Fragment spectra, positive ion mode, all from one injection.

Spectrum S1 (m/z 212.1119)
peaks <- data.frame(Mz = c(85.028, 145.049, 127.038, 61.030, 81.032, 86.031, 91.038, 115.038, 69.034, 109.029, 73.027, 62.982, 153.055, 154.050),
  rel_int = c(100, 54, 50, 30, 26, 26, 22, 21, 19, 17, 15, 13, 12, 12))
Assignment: [M+NH4]+ of C7H14O6; a weak lead is Methyl beta-galactoside, COC1OC(CO)C(O)C(O)C1O or something close to it. Class: Organooxygen compounds. Estimated probability 0.57. Elutes at 1.4 min.
Annotated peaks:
69.034 C4H5O+ loss of C3H13NO5
73.027 C3H5O2+ loss of C4H13NO4
81.032 C5H5O+ loss of C2H13NO5
85.028 C4H5O2+ loss of C3H13NO4
91.038 C3H7O3+ loss of C4H11NO3
109.029 C6H5O2+ loss of CH13NO4
115.038 C5H7O3+ loss of C2H11NO3
127.038 C6H7O3+ loss of CH11NO3
145.049 C6H9O4+ loss of CH9NO2
Candidates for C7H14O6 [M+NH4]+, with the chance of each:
57% Methyl beta-galactoside, COC1OC(CO)C(O)C(O)C1O
6% 4-(hydroxymethyl)-7-methoxy-1,3-dioxepane-5,6-diol, COC1OCOC(CO)C(O)C1O
37% other

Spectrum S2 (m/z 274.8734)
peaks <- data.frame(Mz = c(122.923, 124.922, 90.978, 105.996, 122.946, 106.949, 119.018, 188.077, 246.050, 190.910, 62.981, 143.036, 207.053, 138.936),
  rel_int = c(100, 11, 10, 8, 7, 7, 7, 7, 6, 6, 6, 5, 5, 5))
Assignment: Likely inorganic or metal-containing ion. Estimated probability 0.80. Elutes at 1.3 min.

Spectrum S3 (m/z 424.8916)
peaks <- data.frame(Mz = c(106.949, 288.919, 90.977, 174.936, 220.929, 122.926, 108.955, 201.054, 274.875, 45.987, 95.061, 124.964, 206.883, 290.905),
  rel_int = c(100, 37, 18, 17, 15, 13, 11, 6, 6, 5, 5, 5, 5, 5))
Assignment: Likely inorganic or metal-containing ion. Estimated probability 0.80. Elutes at 1.1 min.

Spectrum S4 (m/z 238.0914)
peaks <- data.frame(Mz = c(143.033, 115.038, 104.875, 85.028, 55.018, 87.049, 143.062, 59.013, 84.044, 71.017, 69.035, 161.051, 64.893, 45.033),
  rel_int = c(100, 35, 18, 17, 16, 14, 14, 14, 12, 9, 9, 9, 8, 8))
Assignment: Tentative composition C8H16NO7+. Estimated probability 0.87. Elutes at 2.7 min.
Annotated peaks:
45.033 C2H5O+ loss of C6H11NO6
55.018 C3H3O+ loss of C5H13NO6
59.013 C2H3O2+ loss of C6H13NO5
85.028 C4H5O2+ loss of C4H11NO5
115.038 C5H7O3+ loss of C3H9NO4
143.033 C6H7O4+ loss of C2H9NO3
Candidates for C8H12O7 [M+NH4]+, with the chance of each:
18% dimethyl citrate, COC(=O)CC(O)(CC(=O)O)C(=O)OC
82% other

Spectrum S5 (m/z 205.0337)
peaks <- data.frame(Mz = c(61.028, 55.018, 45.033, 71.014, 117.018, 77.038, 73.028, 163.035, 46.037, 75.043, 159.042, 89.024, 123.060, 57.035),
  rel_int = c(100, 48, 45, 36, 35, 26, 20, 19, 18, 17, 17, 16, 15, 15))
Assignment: Tentative composition C7H9O7+. Estimated probability 0.86. Elutes at 2.4 min.
Annotated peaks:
45.033 C2H5O+ loss of C5H4O6
55.018 C3H3O+ loss of C4H6O6
61.028 C2H5O2+ loss of C5H4O5
73.028 C3H5O2+ loss of C4H4O5
75.043 C3H7O2+ loss of C4H2O5
89.024 C3H5O3+ loss of C4H4O4
117.018 C4H5O4+ loss of C3H4O3
Candidates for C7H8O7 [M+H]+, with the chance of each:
20% CC1=C(OOC(=O)O)C(=O)C(O)CO1
4% 3-hydroxy-3-methoxycarbonyl-5-oxooxolane-2-carboxylic acid, COC(=O)C1(O)CC(=O)OC1C(=O)O
76% other

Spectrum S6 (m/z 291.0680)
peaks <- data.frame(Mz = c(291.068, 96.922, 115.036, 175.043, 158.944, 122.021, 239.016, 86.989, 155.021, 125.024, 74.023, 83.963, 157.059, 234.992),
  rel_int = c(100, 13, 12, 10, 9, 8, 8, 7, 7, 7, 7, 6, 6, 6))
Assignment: Tentative composition C9H16NaO9+. This scan alone may not settle the call. Elutes at 1.4 min.

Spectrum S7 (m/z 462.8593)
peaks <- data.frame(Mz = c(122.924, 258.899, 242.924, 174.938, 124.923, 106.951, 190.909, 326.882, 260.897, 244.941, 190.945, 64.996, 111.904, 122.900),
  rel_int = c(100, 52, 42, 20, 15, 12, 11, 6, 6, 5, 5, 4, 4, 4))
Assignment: Likely inorganic or metal-containing ion. Estimated probability 0.80. Elutes at 1.2 min.

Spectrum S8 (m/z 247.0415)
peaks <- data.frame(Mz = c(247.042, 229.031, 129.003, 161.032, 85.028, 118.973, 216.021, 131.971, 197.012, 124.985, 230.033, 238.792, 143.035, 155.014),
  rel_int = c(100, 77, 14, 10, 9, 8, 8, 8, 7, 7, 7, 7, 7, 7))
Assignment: Tentative composition C7H12NaO8+. Estimated probability 0.63. Elutes at 1.3 min.
Annotated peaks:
85.028 C4H5O2+ loss of C3H7NaO6
124.985 C3H2NaO4+ loss of C4H10O4
129.003 CH5O7+ loss of C6H7NaO
229.031 C7H10NaO7+ loss of H2O
247.042 C7H12NaO8+ precursor

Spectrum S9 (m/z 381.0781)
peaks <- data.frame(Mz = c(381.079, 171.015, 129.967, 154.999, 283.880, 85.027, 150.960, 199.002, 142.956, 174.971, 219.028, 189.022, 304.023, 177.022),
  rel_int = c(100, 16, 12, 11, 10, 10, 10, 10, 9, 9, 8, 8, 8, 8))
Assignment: Tentative composition C15H18NaO10+. This scan alone may not settle the call. Elutes at 1.5 min.

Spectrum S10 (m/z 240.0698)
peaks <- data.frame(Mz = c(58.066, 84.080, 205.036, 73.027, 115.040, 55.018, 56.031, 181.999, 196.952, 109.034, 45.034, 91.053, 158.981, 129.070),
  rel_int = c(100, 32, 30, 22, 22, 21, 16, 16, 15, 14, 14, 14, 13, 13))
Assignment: Small ions: 129.070 C10H9+, 84.080 C5H10N+, 73.027 C3H5O2+, 58.066 C3H8N+, 55.018 C3H3O+, 45.034 C2H5O+. Often a marker: 84.080 (lysine or pipecolate immonium); isomers are possible. Elutes at 2.3 min.

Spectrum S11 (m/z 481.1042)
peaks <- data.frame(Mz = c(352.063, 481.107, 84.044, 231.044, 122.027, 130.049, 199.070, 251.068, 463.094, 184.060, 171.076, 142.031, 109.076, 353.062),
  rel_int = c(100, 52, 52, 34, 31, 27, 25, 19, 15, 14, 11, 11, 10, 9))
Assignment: Losses from the precursor: H2O to 463.094, C5H7NO3 to 352.063. Small ions: 130.049 C5H8NO3+, 109.076 C6H9N2+, 84.044 C4H6NO+. Often a marker: 84.044 (glutamate or glutamine fragment); isomers are possible. Formula candidates: C24H21N2O7S+ (94% of fragment height). Elutes at 2.5 min.

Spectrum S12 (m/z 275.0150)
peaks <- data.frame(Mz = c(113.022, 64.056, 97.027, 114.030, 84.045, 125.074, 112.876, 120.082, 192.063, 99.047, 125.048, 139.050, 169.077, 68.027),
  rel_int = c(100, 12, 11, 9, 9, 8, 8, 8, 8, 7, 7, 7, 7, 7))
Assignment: No annotation. Elutes at 2.3 min.

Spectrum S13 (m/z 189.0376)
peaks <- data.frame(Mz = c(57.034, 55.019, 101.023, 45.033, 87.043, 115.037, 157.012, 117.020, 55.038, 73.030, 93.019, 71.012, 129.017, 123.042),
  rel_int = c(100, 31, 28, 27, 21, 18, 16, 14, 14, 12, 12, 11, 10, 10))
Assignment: C7H9O6+; most likely C7H8O6 as [M+H]+. No structure assigned. Estimated probability 0.86. Elutes at 1.4 min.
Annotated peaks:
45.033 C2H5O+ loss of C5H4O5
55.019 C3H3O+ loss of C4H6O5
57.034 C3H5O+ loss of C4H4O5
71.012 C3H3O2+ loss of C4H6O4
87.043 C4H7O2+ loss of C3H2O4
93.019 C2H5O4+ loss of C5H4O2
101.023 C4H5O3+ loss of C3H4O3
129.017 C5H5O4+ loss of C2H4O2
157.012 C6H5O5+ loss of CH4O
Candidates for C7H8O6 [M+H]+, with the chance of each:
5% 5-(1-hydroxy-2-methoxyethyl)oxolane-2,3,4-trione, COCC(O)C1OC(=O)C(=O)C1=O
4% COC1=C(O)C(=O)OC1C(=O)CO (in silico)
4% COC(=O)C1OC(=O)C(O)=C1OC (in silico)
87% other

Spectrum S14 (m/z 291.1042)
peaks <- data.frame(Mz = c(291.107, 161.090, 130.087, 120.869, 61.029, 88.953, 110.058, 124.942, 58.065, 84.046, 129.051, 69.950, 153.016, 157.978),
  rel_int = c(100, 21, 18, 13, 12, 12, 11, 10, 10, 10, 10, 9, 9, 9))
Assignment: Losses from the precursor: C6H10O5 to 129.051. Small ions: 61.029 C2H5O2+, 58.065 C3H8N+. Elutes at 2.2 min.

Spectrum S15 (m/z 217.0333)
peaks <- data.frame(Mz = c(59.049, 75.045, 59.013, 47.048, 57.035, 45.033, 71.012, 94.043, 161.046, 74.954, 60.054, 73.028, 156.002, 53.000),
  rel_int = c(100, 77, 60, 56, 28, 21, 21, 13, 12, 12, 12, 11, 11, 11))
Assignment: Tentative composition C8H9O7+. Elutes at 2.9 min.

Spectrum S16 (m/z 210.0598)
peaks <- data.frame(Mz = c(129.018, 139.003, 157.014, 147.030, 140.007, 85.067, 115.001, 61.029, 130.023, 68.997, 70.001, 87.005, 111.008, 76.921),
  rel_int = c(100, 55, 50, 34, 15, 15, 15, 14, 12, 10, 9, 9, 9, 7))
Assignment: Likely Citric acid, O=C(O)CC(O)(CC(=O)O)C(=O)O (C6H8O7, [M+NH4]+). Class: Carboxylic acids and derivatives. This scan alone may not settle the call. Estimated probability 0.86. Elutes at 2.1 min.
Annotated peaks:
61.029 C2H5O2+ loss of C4H7NO5
68.997 C3HO2+ loss of C3H11NO5
111.008 C5H3O3+ loss of CH9NO4
115.001 C4H3O4+ loss of C2H9NO3
129.018 C5H5O4+ loss of CH7NO3
147.030 C5H7O5+ loss of CH5NO2
Candidates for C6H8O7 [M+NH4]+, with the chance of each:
86% Citric acid, O=C(O)CC(O)(CC(=O)O)C(=O)O
14% other

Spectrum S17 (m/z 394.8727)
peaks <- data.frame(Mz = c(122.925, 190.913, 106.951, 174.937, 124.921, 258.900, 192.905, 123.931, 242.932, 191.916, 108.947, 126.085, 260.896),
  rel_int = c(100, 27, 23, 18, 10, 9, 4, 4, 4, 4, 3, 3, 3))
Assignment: Likely inorganic or metal-containing ion. Estimated probability 0.80. Elutes at 1.2 min.

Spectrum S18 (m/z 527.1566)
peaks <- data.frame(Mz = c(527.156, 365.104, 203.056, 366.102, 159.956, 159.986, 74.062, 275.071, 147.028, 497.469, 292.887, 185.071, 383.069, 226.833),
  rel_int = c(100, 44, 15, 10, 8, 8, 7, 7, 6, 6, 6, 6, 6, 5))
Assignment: C18H32NaO16+; most likely C18H32O16 as [M+Na]+. No structure assigned. Class: Organooxygen compounds. Estimated probability 0.87. Elutes at 1.9 min.
Annotated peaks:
147.028 C5H7O5+
203.056 C8H11O6+
365.104 C12H22NaO11+ loss of C6H10O5
527.156 C18H32NaO16+ precursor

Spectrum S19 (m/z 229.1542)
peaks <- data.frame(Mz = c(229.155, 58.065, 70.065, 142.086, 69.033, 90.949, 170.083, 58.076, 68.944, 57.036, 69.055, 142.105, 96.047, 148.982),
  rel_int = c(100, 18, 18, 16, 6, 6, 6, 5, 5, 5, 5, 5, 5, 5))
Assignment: Tentative composition C11H21N2O3+. Elutes at 2.4 min.

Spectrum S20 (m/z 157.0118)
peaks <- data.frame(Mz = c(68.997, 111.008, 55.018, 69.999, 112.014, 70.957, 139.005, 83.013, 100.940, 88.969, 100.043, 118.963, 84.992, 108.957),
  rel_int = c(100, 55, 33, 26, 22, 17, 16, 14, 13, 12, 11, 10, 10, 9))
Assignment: C6H5O5+; most likely C6H4O5 as [M+H]+. No structure assigned. This scan alone may not settle the call. Estimated probability 0.77. Elutes at 2.0 min.
Annotated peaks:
55.018 C3H3O+ loss of C3H2O4
68.997 C3HO2+ loss of C3H4O3
83.013 C4H3O2+ loss of C2H2O3
84.992 C3HO3+ loss of C3H4O2
111.008 C5H3O3+ loss of CH2O2
Candidates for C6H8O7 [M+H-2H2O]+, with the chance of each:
19% Citric acid, O=C(O)CC(O)(CC(=O)O)C(=O)O
81% other

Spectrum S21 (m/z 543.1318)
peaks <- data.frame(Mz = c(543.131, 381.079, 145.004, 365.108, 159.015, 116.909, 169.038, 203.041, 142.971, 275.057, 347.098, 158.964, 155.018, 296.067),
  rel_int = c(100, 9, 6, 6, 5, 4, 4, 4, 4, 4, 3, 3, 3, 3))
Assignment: Tentative composition C21H28NaO15+. This scan alone may not settle the call. Elutes at 1.5 min.

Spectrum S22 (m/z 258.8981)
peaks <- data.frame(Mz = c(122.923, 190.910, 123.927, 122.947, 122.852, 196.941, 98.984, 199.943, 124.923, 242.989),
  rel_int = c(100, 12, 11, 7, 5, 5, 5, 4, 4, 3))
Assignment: Likely inorganic or metal-containing ion. Estimated probability 0.80. Elutes at 1.2 min.

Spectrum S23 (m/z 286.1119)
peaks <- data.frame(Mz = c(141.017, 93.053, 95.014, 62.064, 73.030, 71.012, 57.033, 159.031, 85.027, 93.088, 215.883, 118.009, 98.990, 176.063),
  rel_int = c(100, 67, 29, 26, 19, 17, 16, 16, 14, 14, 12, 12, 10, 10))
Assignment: Tentative composition C9H20NO9+. This scan alone may not settle the call. Elutes at 1.5 min.

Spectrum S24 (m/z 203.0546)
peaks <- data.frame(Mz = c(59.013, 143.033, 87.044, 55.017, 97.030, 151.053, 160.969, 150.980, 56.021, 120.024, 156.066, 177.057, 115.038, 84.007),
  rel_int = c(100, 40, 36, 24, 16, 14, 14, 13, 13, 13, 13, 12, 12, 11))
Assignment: Tentative composition C8H11O6+. Estimated probability 0.81. Elutes at 2.8 min.
Annotated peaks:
55.017 C3H3O+ loss of C5H8O5
59.013 C2H3O2+ loss of C6H8O4
87.044 C4H7O2+ loss of C4H4O4
115.038 C5H7O3+ loss of C3H4O3
143.033 C6H7O4+ loss of C2H4O2

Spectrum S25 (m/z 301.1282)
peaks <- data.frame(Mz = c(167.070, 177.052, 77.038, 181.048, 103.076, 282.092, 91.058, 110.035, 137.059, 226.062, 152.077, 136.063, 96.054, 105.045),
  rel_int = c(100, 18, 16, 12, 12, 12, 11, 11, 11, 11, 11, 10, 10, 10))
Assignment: Tentative composition C14H21O7+. This scan alone may not settle the call. Estimated probability 0.80. Elutes at 3.2 min.
Annotated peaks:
77.038 C6H5+
103.076 C5H11O2+ loss of C9H10O5
110.035 C6H6O2+•
137.059 C8H9O2+ loss of C6H12O5
167.070 C9H11O3+ loss of C5H10O4
181.048 C9H9O4+ loss of C5H12O3

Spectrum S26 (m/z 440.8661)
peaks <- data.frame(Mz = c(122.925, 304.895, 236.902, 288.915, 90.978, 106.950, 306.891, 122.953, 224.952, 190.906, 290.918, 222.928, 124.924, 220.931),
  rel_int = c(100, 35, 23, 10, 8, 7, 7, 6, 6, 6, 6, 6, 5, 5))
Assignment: Likely inorganic or metal-containing ion. Estimated probability 0.80. Elutes at 1.1 min.

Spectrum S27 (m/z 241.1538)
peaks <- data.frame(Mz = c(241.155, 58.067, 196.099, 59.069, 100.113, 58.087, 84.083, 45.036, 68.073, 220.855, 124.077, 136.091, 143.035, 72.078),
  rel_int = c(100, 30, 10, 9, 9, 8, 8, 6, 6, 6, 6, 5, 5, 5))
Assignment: Tentative composition C12H21N2O3+. This scan alone may not settle the call. Elutes at 2.1 min.

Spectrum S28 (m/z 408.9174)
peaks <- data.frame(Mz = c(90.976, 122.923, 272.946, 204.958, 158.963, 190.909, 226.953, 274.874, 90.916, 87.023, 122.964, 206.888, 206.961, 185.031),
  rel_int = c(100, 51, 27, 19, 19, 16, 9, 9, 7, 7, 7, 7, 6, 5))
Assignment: Likely inorganic or metal-containing ion. Estimated probability 0.80. Elutes at 1.2 min.

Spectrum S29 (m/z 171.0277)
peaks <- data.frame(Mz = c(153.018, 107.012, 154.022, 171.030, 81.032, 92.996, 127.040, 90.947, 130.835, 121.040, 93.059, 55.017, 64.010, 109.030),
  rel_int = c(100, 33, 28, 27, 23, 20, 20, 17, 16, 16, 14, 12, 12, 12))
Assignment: C7H7O5+; most likely C7H6O5 as [M+H]+. No structure assigned. Elutes at 3.2 min.

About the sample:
Species: Nepenthes x ventrata
MS platform: Bruker Daltonics maXis series
Method: concentrated injection, positive mode
Extract: polar (methanol buffer)
Time: 72 h
Material: leaf blade
Treatment: untreated (no prey)
Dataset: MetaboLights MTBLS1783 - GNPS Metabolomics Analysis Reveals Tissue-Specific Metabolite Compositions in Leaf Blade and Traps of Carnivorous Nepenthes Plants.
